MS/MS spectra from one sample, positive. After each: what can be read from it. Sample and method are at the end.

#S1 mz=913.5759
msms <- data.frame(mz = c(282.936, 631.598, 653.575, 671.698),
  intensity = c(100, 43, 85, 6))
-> Tentative composition C47H87NaO13P+. This scan alone may not settle the call. Estimated probability 0.73. It comes off at 3233 s.
Assigned peaks: 631.598 = C40H80NaO3+

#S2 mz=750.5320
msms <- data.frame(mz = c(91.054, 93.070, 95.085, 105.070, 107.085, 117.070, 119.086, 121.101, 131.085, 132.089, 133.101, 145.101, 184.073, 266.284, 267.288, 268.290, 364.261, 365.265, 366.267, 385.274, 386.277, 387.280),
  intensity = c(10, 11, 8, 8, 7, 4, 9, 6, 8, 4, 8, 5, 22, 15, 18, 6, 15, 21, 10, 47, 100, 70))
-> Small ions: 133.101 C10H13+, 131.085 C10H11+, 121.101 C9H13+, 119.086 C9H11+, 107.085 C8H11+, 105.070 C8H9+, 95.085 C7H11+, 93.070 C7H9+, 91.054 C7H7+. It comes off at 3287 s.

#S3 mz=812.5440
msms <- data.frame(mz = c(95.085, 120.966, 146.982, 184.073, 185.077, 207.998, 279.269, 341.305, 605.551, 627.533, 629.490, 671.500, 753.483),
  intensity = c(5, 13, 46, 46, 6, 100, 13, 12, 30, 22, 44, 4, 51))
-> Probably PS 38:4, C44H78NO10P, as [M+H]+. This scan alone may not settle the call. Estimated probability 0.79. It comes off at 3239 s.
Assigned peaks: 671.500 = C38H72O7P+; 629.490 = C36H70O6P+; 627.533 = C41H71O4+; 605.551 = C39H73O4+; 341.305 = C21H41O3+; 279.269 = C19H35O+; 184.073 = C5H15NO4P+; 95.085 = C7H11+

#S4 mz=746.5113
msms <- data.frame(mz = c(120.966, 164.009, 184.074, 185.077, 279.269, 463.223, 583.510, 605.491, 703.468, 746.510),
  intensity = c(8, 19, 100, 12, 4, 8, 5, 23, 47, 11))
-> Tentative composition C41H74NNaO7P+. Likely class: Glycerophospholipids. Estimated probability 0.72. It comes off at 3337 s.
Assigned peaks: 746.510 = C41H74NNaO7P+ precursor; 703.468 = C39H69NaO7P+; 583.510 = C39H67O3+; 463.223 = C23H37NaO6P+; 279.269 = C19H35O+; 164.009 = C2H8NNaO4P+

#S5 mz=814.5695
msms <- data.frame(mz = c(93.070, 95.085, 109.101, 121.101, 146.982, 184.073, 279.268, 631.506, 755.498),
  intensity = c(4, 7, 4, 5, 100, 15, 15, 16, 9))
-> Probably PC O-38:6, C46H82NO7P, as [M+Na]+. Estimated probability 0.86. It comes off at 3307 s.
Assigned peaks: 755.498 = C43H73NaO7P+; 279.268 = C19H35O+; 146.982 = C2H5NaO4P+; 121.101 = C9H13+; 109.101 = C8H13+; 95.085 = C7H11+; 93.070 = C7H9+

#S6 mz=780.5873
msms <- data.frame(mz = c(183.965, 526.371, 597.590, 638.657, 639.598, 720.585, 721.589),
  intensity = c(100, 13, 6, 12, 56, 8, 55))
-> Probably PE 40:3, C45H84NO8P, as [M+H-H2O]+. Estimated probability 0.71. It comes off at 3396 s.
Assigned peaks: 721.589 = C44H82O5P+; 183.965 = C2H3NO7P+

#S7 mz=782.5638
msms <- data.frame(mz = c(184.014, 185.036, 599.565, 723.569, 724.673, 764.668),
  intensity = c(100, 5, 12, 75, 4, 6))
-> A weak lead: PC 34:1, C42H82NO8P, [M+Na]+. Another ion of the same compound would help confirm this. Estimated probability 0.58. It comes off at 3060 s.
Assigned peaks: 723.569 = C41H81NaO6P+; 184.014 = C5H8NNaO3P+

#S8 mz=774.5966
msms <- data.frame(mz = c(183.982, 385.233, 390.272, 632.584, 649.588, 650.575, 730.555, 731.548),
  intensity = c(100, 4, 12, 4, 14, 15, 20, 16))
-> Tentative composition C43H85NO8P+. This scan alone may not settle the call. Much of the strong signal is not assigned to this ion. It comes off at 3394 s.

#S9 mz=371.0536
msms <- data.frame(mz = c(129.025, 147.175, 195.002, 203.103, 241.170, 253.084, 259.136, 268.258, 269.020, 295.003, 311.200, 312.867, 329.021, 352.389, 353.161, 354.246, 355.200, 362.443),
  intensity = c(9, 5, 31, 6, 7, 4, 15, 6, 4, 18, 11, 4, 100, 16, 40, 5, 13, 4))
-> Reads as metal adduct ion. This scan alone may not settle the call. Estimated probability 0.76. It comes off at 3003 s.

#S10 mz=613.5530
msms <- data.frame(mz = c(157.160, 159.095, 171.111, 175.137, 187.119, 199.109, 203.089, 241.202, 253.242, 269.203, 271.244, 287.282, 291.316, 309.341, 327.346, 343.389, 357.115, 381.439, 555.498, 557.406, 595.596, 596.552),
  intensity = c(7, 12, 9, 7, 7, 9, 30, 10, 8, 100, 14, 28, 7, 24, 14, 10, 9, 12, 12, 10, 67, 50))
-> Tentative composition C41H73O3+. This scan alone may not settle the call. Much of the strong signal is not assigned to this ion. It comes off at 3153 s.

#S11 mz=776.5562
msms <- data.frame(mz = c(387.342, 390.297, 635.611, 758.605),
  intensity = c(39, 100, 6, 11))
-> Composition C45H79NO7P+; not identified further. This scan alone may not settle the call. It comes off at 3375 s.

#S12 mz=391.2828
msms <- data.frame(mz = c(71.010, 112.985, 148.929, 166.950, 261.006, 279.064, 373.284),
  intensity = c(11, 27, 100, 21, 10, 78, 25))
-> Tentative composition C24H39O4+. Much of the strong signal is not assigned to this ion. It comes off at 2992 s.

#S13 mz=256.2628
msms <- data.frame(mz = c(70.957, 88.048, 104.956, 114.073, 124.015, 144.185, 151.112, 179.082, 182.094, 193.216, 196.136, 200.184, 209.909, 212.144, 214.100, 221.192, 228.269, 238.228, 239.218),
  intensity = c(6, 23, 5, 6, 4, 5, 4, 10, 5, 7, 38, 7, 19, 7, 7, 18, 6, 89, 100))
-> Tentative composition C16H34NO+. Much of the strong signal is not assigned to this ion. It comes off at 2925 s.

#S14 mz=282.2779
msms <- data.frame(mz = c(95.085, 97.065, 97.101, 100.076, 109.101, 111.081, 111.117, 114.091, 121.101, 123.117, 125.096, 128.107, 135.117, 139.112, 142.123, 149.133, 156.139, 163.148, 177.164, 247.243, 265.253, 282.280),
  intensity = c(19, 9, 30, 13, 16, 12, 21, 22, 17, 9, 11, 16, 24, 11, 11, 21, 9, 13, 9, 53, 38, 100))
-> A weak lead: FA 18:1 amide, C18H35NO, [M+H]+. Estimated probability 0.62. It comes off at 3315 s.
Assigned peaks: 282.280 = C18H36NO+ precursor; 265.253 = C18H33O+; 247.243 = C18H31+; 156.139 = C9H18NO+; 149.133 = C11H17+; 142.123 = C8H16NO+; 139.112 = C9H15O+; 135.117 = C10H15+; 128.107 = C7H14NO+; 125.096 = C8H13O+; 123.117 = C9H15+; 121.101 = C9H13+; 114.091 = C6H12NO+; 111.117 = C8H15+; 111.081 = C7H11O+; 109.101 = C8H13+; 100.076 = C5H10NO+; 97.101 = C7H13+; 97.065 = C6H9O+; 95.085 = C7H11+

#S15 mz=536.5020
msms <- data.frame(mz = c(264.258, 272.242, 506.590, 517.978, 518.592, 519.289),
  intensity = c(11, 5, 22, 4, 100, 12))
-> Composition C34H66NO3+; not identified further. This scan alone may not settle the call. Much of the strong signal is not assigned to this ion. It comes off at 3272 s.

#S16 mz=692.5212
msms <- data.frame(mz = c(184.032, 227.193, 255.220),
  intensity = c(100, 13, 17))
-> Probably PC 29:0, C37H74NO8P, as [M+H]+. Estimated probability 0.78. It comes off at 2931 s.

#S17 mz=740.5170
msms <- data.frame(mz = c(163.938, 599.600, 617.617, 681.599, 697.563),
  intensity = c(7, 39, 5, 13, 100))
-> Composition C39H76NNaO8P+; not identified further. This scan alone may not settle the call. Much of the strong signal is not assigned to this ion. It comes off at 3379 s.

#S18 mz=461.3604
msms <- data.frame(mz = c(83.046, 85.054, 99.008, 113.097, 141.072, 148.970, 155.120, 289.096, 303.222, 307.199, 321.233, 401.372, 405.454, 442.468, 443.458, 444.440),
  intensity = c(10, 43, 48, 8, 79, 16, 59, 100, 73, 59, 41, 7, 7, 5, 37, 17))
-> Composition C29H49O4+; not identified further. This scan alone may not settle the call. Much of the strong signal is not assigned to this ion. It comes off at 3243 s.

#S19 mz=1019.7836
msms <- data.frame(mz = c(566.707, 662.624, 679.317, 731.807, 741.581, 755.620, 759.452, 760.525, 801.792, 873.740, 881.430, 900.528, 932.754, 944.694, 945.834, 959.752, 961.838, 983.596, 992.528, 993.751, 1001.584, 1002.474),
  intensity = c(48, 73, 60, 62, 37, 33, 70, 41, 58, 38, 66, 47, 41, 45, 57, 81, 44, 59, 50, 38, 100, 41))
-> Tentative composition C59H107N2O11+. Another ion of the same compound would help confirm this. It comes off at 2973 s.

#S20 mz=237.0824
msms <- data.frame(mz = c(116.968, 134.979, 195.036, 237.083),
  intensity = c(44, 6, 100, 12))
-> Likely calcium adduct ion: CaC8H21O3S+. Estimated probability 0.93. It comes off at 3047 s.

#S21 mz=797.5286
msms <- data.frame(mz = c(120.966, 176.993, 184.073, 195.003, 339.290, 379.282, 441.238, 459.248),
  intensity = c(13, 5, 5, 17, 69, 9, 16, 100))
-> Tentative composition C42H79NaO10P+. It comes off at 2933 s.
Assigned peaks: 459.248 = C21H41NaO7P+; 441.238 = C21H39NaO6P+; 379.282 = C21H40NaO4+; 339.290 = C21H39O3+; 195.003 = C3H9NaO6P+; 176.993 = C3H7NaO5P+

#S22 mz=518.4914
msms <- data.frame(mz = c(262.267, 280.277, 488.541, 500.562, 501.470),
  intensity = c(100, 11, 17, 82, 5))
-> Composition C34H64NO2+; not identified further. This scan alone may not settle the call. It comes off at 3205 s.

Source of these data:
Organism: Homo sapiens
MS platform: LTQ Orbitrap Velos
Sample: treatment: MERS-CoV expressing RFP infection; time: 24 hours; method: lipidomics, positive mode; material: Calu-3 2B4 cells
Data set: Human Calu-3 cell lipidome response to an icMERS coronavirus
